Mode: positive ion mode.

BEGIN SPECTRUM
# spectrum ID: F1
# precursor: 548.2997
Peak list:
111.045:2
119.086:67 (C9H11+)
129.055:2
133.066:24 (C9H9O+)
135.081:4
235.148:8 (C18H19+)
237.164:3
243.102:5 (C15H15O3+)
253.159:2
261.112:3
263.128:36 (C15H19O4+)
277.107:2
279.124:3
307.118:14 (C16H19O6+)
397.201:36 (C24H29O5+)
411.180:22 (C24H27O6+)
529.576:2
531.272:100 (C33H39O6+)
548.297:32 (precursor)
END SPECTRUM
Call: Likely formula C33H38O6 ([M+NH4]+, ion C33H42NO6+). Confidence 0.89. Eluted at 122 s.

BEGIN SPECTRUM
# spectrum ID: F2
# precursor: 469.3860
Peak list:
95.086:1
109.100:1
133.096:2
135.118:2
147.113:1
149.129:1
151.115:1
163.146:1
205.198:1
263.235:3
281.250:2
283.175:1
284.179:2
291.232:10
309.240:3
331.335:2
349.165:6
349.346:6 (C24H45O+)
367.360:11
379.338:1
397.342:7
405.375:4 (C27H49O2+)
415.357:45 (C28H47O2+)
433.366:59 (C28H49O3+)
451.380:11 (C28H51O4+)
452.362:2
469.387:100 (precursor)
END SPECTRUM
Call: Likely formula C28H52O5 ([M+H]+, ion C28H53O5+). Confidence 0.87. Eluted at 86 s.

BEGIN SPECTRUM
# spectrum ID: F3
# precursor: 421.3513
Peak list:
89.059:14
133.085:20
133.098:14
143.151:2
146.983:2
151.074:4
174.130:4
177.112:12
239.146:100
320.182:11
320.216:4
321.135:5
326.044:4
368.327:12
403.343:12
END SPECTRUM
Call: Tentative composition C23H49O6+. Eluted at 124 s.

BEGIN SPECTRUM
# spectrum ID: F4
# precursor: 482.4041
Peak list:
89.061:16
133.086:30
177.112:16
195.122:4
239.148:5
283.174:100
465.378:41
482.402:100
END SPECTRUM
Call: Neutral losses: NH3 to 465.378. Fragments with one fitting formula: 133.086 C6H13O3+. Often a marker: 133.086 (polyethylene glycol unit); isomers are possible. Eluted at 119 s.

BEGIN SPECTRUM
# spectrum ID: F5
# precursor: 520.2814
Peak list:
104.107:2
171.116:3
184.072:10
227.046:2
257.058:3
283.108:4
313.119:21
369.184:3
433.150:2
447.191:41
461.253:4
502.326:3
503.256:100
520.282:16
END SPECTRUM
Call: Neutral losses: NH3 to 503.256. Ranked ion formulas (unconfirmed): C30H38N3O5+ 0.47. Eluted at 117 s.

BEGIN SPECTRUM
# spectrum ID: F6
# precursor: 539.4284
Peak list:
223.165:6
263.231:3
279.231:4 (C18H31O2+)
280.238:3
319.263:3
333.288:4
335.281:4
343.262:5
372.287:4
375.361:7 (C26H47O+)
379.284:7 (C23H39O4+)
391.356:13 (C26H47O2+)
405.369:6
407.308:4
457.413:4
467.371:4 (C28H51O5+)
467.390:4 (C32H51O2+)
468.392:6
485.400:8 (C32H53O3+)
486.390:4
486.410:8
503.410:39 (C32H55O4+)
504.377:3
504.412:34
521.421:100 (C32H57O5+)
522.380:4
522.420:22
539.429:42 (precursor)
END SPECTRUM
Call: Likely formula C32H58O6 ([M+H]+, ion C32H59O6+). Confidence 0.71. Eluted at 87 s.
Ranked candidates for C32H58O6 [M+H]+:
13,20-dioxodotriacontanedioic acid, O=C(O)CCCCCCCCCCCC(=O)CCCCCCC(=O)CCCCCCCCCCCC(=O)O, p=0.11
other, p=0.89

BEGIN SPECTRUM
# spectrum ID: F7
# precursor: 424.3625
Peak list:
89.061:16
133.087:27
151.097:3
177.112:7
195.122:3
239.149:100 (C10H23O6+)
407.266:3
407.337:55 (C22H47O6+)
424.365:78 (precursor)
END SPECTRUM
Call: Likely Laureth-5, CCCCCCCCCCCCOCCOCCOCCOCCOCCO or a close isomer (C22H46O6, [M+NH4]+). Likely class: Organooxygen compounds. Confidence 0.78. Eluted at 103 s.
Ranked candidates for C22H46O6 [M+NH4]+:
Laureth-5, CCCCCCCCCCCCOCCOCCOCCOCCOCCO, p=0.78
CCCCCCCCCCC(C)OCCOCCOCCOCCOCCO, p=0.04
other, p=0.18

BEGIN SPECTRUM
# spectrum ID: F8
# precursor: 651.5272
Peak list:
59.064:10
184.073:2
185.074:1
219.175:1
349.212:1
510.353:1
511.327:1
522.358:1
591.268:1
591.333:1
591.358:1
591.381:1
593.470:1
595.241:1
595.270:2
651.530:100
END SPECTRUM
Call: Tentative composition C38H71N2O6+. Another ion of the same compound would help confirm this. Eluted at 110 s.

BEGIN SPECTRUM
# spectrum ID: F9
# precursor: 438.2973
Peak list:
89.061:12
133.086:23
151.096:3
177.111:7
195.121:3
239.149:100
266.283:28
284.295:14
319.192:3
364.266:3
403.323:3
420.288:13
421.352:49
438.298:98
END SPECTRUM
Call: Tentative composition C21H45NO6P+. Eluted at 117 s.

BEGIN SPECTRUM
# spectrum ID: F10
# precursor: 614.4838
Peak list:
89.061:4
133.086:11 (C6H13O3+)
177.112:7 (C8H17O4+)
221.138:2 (C10H21O5+)
265.165:1
309.193:1
327.200:2
371.227:2 (C16H35O9+)
415.254:42 (C18H39O10+)
532.338:1
579.488:1
597.455:6 (C31H65O10+)
614.482:100 (precursor)
END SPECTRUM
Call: Likely formula C31H64O10 ([M+NH4]+, ion C31H68NO10+). Confidence 0.85. Eluted at 109 s.
Ranked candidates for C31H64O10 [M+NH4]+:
CCCCCCCCCCCCCOCCOCCOCCOCCOCCOCCOCCOCCOCCO, p=0.05
CCCCCCCC(CCCCC)OCCOCCOCCOCCOCCOCCOCCOCCOCCO, p=0.05
CCCCCCCCCCCC(C)OCCOCCOCCOCCOCCOCCOCCOCCOCCO (in silico), p=0.03
other, p=0.87

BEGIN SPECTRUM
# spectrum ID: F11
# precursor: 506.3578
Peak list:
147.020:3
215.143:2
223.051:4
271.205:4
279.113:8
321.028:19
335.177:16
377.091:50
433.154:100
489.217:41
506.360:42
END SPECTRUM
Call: Tentative composition C26H53NO6P+. Some main peaks are unassigned, so the spectrum may be mixed. Eluted at 117 s.

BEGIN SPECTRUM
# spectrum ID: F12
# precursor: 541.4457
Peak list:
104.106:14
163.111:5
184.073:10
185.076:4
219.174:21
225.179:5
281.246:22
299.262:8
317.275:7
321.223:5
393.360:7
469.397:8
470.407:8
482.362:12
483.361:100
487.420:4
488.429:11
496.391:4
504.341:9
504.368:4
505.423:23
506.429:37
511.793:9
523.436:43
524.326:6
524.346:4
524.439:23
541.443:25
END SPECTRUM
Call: Tentative composition C32H61O6+. Another ion of the same compound would help confirm this. Eluted at 109 s.

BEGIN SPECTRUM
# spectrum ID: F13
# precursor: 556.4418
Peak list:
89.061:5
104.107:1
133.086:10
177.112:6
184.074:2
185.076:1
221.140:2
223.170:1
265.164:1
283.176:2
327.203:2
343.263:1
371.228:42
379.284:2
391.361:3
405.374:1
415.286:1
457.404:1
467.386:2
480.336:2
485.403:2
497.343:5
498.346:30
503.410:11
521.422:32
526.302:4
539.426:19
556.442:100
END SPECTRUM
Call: [M+NH4]+ of C28H58O9; a weak lead is Octaethylene glycol monododecyl ether, CCCCCCCCCCCCOCCOCCOCCOCCOCCOCCOCCOCCO or something close to it. Eluted at 91 s.

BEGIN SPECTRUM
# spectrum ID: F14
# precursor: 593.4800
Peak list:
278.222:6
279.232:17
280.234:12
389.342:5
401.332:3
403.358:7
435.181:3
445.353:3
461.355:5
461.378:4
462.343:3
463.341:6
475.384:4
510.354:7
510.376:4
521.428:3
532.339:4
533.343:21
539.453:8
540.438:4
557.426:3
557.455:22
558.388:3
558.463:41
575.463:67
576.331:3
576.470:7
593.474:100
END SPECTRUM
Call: Tentative composition C36H65O6+. The call may need more than this one scan. Eluted at 109 s.

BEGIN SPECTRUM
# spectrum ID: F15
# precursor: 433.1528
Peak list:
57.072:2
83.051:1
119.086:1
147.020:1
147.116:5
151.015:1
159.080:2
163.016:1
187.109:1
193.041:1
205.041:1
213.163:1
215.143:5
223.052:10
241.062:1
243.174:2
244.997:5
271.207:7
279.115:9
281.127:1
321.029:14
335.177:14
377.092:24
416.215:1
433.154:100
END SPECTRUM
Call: Neutral losses: C4H8 to 377.092, H3PO4 to 335.177. Fragments with one fitting formula: 147.116 C11H15+. Eluted at 121 s.

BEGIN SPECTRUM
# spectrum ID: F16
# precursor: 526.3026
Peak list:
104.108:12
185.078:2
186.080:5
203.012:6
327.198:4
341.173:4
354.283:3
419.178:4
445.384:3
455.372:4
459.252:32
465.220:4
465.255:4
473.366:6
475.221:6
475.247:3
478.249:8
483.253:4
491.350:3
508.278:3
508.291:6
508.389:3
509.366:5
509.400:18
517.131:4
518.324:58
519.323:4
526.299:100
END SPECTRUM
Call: Neutral losses: H2O to 508.291. Fragments with one fitting formula: 104.108 C5H14NO+. Often a marker: 104.108 (choline); isomers are possible. Eluted at 93 s.

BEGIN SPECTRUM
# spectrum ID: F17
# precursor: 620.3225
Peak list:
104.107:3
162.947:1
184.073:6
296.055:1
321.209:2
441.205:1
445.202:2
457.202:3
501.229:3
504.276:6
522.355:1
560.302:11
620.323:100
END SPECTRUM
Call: Neutral losses: C2H4O2 to 560.302. Fragments with one fitting formula: 104.107 C5H14NO+. Often a marker: 104.107 (choline); isomers are possible. Ranked ion formulas (unconfirmed): C36H46NO8+ 0.32. Eluted at 105 s.

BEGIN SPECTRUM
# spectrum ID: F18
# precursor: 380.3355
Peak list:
89.061:16
133.086:17
151.097:4 (C6H15O4+)
177.110:6
195.122:100 (C8H19O5+)
251.048:7
320.199:7
363.310:75 (C20H43O5+)
380.337:51 (precursor)
END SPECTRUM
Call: Likely 3,6,9,12-Tetraoxatetracosan-1-ol, CCCCCCCCCCCCOCCOCCOCCOCCO or a close isomer (C20H42O5, [M+NH4]+). Likely class: Organooxygen compounds. Confidence 0.79. Eluted at 106 s.
Ranked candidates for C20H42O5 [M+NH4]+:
3,6,9,12-Tetraoxatetracosan-1-ol, CCCCCCCCCCCCOCCOCCOCCOCCO, p=0.79
2-[2-[2-[2-(3-methylundecoxy)ethoxy]ethoxy]ethoxy]ethanol, CCCCCCCCC(C)CCOCCOCCOCCOCCO, p=0.04
other, p=0.17

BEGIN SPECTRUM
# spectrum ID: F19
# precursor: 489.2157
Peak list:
147.020:7 (C5H8O3P+)
241.064:2
244.998:3
321.028:26 (C11H15O7P2+)
377.091:63 (C15H23O7P2+)
433.154:100 (C19H31O7P2+)
489.216:50 (precursor)
END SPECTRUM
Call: Tentative composition C23H39O7P2+. Another ion of the same compound would help confirm this. Confidence 0.63. Eluted at 121 s.

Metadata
Run type: pooled QC
Dataset: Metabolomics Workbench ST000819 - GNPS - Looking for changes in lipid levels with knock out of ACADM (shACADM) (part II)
